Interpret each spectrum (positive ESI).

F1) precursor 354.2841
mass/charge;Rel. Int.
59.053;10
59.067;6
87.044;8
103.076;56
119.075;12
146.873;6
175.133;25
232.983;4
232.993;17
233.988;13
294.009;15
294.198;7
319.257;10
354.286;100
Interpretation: Tentative composition C17H40NO6+. This scan alone may not settle the call. Retention time: 3.0 min.

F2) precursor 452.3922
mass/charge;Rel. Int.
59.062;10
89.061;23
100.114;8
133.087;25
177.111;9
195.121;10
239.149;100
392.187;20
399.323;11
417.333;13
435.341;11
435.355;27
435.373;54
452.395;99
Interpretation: Ion C24H54NO6+, likely [M+NH4]+ of C24H50O6; structure open. This scan alone may not settle the call. Retention time: 3.0 min.
Chance of each structure for C24H50O6 [M+NH4]+: CCCCCCCCCCCCCCOCCOCCOCCOCCOCCO, p=48% | other, p=52%
Peak formulas, by exact mass: 239.149: C10H23O6+ | 452.395: precursor

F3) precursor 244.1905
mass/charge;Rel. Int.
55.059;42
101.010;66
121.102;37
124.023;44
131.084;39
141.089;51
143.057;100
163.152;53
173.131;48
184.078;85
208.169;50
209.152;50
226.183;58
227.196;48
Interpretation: Mass differences fit 2 H2O to 208.169. No confident formula. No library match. Retention time: 3.1 min.

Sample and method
Source: Homo sapiens
Treatment: electroconvulsive therapy
Material: blood plasma
Method: QTOF positive mode
Time: about 3 weeks, before tenth ECT
Clinical group: treatment-resistant depression
Study: Metabolomics Workbench ST000775 - GNPS - Michigan Biomarkers for Refractory Depression (Bluebird) metabolomics pilot study
